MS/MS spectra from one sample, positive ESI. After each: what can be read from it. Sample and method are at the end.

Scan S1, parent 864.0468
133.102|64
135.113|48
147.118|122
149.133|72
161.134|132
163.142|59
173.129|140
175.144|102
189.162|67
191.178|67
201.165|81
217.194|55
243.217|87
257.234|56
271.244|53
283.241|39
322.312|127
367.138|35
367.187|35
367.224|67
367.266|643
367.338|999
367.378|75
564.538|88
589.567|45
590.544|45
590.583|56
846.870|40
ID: Small ions: 149.133 C11H17+, 133.102 C10H13+. Eluted at 10.9 min.

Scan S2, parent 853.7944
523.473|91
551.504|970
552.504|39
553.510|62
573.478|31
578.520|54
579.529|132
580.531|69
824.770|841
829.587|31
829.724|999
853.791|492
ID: Best ion formula, uncertain: C52H105N2O6+. (p = 0.65). Eluted at 10.6 min.
Peaks: 853.791 C52H105N2O6+ precursor; 824.770 C51H102NO6+ (loss of CH3N); 580.531 C36H70NO4+; 551.504 C35H67O4+; 523.473 C33H63O4+

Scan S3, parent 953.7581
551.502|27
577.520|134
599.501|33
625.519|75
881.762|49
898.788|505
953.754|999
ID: The ion is C61H102NaO6+. Another ion of the same compound would help confirm this. Eluted at 10.3 min.

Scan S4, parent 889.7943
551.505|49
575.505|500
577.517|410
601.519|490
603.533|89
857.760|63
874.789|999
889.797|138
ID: Best ion formula, uncertain: C55H105N2O6+. Another ion of the same compound would help confirm this. (p = 0.80). Eluted at 10.4 min.
Peaks: 889.797 C55H105N2O6+ precursor; 575.505 C37H67O4+; 551.505 C35H67O4+

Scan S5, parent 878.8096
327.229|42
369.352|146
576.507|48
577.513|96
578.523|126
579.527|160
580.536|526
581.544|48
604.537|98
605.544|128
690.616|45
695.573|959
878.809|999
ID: Best ion formula, uncertain: C55H106NO6+. The selected precursor is its M+2 isotope peak. Eluted at 10.6 min.

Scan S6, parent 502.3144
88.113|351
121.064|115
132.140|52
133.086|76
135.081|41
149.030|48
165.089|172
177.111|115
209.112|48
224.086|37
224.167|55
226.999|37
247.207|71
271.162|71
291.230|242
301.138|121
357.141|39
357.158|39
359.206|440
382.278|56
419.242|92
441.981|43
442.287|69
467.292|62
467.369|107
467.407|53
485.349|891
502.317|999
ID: Small ions: 133.086 C6H13O3+, 88.113 C5H14N+. Eluted at 12.2 min.

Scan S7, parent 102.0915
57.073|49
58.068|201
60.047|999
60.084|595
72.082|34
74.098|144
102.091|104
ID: Best ion formula, uncertain: C5H12NO+. Eluted at 11.0 min.

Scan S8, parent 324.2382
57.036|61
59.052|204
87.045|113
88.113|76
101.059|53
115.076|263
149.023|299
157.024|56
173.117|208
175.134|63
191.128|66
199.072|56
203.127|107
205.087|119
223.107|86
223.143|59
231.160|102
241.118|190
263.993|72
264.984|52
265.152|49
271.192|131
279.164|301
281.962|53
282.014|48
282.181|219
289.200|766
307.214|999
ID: Losses from the precursor: H2O + NH3 to 289.200. Small ions: 115.076 C6H11O2+, 87.045 C4H7O2+. Eluted at 12.1 min.

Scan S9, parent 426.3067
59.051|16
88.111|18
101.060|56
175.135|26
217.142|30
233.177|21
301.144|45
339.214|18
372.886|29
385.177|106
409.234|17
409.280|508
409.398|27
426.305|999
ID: Losses from the precursor: NH3 to 409.280. Small ions: 101.060 C5H9O2+. Eluted at 12.4 min.

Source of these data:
Source: Mus musculus
Genotype: Abca1/Abcg1 double knockout, cone specific
Material: retinal tissue
Time: 1 year old
Dataset: Metabolomics Workbench ST000682 - GNPS - Retinal tissue knockout to study efflux of cholesterol (AGCA1/G1 double KO - TY and LysM cre) - part II
